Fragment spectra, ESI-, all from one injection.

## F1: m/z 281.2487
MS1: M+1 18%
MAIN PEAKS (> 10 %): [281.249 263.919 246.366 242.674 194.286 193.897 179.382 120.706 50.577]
Composition C18H33O2-; not identified further. This scan alone may not settle the call. Some main peaks are unassigned, so the spectrum may be mixed. Observed at 0.5 min. Energy setting: 77.

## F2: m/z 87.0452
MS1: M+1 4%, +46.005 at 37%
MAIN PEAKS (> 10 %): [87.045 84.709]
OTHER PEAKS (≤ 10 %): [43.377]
Ion formula probably C4H7O2-. This scan alone may not settle the call. Observed at 0.5 min. Energy setting: 77.

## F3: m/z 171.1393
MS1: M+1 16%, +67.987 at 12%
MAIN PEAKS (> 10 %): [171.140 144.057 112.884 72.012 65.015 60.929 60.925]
Ion formula probably C10H19O2-. Observed at 0.5 min. Energy setting: 77.

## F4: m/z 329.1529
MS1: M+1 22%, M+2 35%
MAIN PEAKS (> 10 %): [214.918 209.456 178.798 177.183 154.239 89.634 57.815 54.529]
Ion formula probably C17H26ClO4-. This scan alone may not settle the call. Some main peaks are unassigned, so the spectrum may be mixed. Observed at 0.5 min. Energy setting: 77.

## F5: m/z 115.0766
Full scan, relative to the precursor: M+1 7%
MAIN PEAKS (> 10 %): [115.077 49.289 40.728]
Composition C6H11O2-; not identified further. This scan alone may not settle the call. Observed at 0.5 min. Energy setting: 77.

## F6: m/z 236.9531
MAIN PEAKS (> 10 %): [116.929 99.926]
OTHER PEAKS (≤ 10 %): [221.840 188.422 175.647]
Reads as inorganic or metal-containing ion. This scan alone may not settle the call. (p = 0.78). Observed at 0.5 min. Energy setting: 77.

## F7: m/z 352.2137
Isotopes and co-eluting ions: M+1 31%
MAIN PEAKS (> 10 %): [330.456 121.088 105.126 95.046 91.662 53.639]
Ion formula probably C19H30NO5-. Some main peaks are unassigned, so the spectrum may be mixed. Observed at 0.5 min. Energy setting: 77.

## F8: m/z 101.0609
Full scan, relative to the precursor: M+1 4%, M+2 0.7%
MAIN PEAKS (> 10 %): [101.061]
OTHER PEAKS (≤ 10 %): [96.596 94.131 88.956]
Composition C5H9O2-; not identified further. This scan alone may not settle the call. Observed at 0.5 min. Energy setting: 77.

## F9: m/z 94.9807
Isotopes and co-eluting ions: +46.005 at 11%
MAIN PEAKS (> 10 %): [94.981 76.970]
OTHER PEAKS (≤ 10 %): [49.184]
Composition CH3O3S-; not identified further. This scan alone may not settle the call. (p = 0.90). Observed at 0.5 min. Energy setting: 77.
Peak assignments: 76.970 CHO2S- | 94.981 precursor
Chance of each structure for CH4O3S [M-H]-: 0.22 Methanesulfonic acid, CS(=O)(=O)O | 0.03 C=S(=O)(O)O | 0.75 none of these

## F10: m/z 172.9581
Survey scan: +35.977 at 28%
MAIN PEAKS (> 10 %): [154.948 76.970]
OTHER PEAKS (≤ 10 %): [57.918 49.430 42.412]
Ion formula probably C2H5O5S2-. This scan alone may not settle the call. (p = 0.70). Observed at 0.5 min. Energy setting: 77.
Peak assignments: 76.970 CHO2S- | 154.948 C2H3O4S2-

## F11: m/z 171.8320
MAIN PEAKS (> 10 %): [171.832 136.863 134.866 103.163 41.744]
Reads as inorganic or metal-containing ion. This scan alone may not settle the call. (p = 0.78). Observed at 0.5 min. Energy setting: 77.

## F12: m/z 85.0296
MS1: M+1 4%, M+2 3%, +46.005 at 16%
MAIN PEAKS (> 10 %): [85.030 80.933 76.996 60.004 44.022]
Composition C4H5O2-; not identified further. Some main peaks are unassigned, so the spectrum may be mixed. Observed at 0.5 min. Energy setting: 77.

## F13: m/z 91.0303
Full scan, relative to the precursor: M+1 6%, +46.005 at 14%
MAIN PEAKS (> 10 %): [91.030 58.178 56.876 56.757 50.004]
Composition C5H3N2-; not identified further. This scan alone may not settle the call. Observed at 0.5 min. Energy setting: 77.

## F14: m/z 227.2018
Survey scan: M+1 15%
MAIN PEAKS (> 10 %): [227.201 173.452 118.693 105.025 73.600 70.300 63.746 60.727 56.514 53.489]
Ion formula probably C14H27O2-. This scan alone may not settle the call. Some main peaks are unassigned, so the spectrum may be mixed. Observed at 0.5 min. Energy setting: 77.

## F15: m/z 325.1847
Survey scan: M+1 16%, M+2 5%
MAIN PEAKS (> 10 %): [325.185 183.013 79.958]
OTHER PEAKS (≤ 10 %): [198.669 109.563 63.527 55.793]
Ion C18H29O3S-, likely [M-H]- of C18H30O3S; structure open. Likely class: Benzene and substituted derivatives. This scan alone may not settle the call. (p = 0.90). Observed at 0.5 min. Energy setting: 77.
Peak assignments: 183.013 C8H7O3S- | 325.185 precursor
Chance of each structure for C18H30O3S [M-H]-: 0.37 Dodecylbenzenesulfonic acid, CCCCCCCCCCCCc1ccc(S(=O)(=O)O)cc1 | 0.15 2-dodecylbenzenesulfonic acid, CCCCCCCCCCCCc1ccccc1S(=O)(=O)O | 0.08 4-dodecan-3-ylbenzenesulfonic acid, CCCCCCCCCC(CC)c1ccc(S(=O)(=O)O)cc1 | 0.40 none of these

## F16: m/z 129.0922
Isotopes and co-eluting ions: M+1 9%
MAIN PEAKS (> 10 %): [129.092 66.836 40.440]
Composition C7H13O2-; not identified further. This scan alone may not settle the call. Observed at 0.5 min. Energy setting: 77.

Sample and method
Organism: Escherichia coli
Instrument: Thermo Orbitrap Exploris 240
Strain: clinical isolate
Material: bacterial cell pellet
Dose: 4x MIC
Time: 2 h
Data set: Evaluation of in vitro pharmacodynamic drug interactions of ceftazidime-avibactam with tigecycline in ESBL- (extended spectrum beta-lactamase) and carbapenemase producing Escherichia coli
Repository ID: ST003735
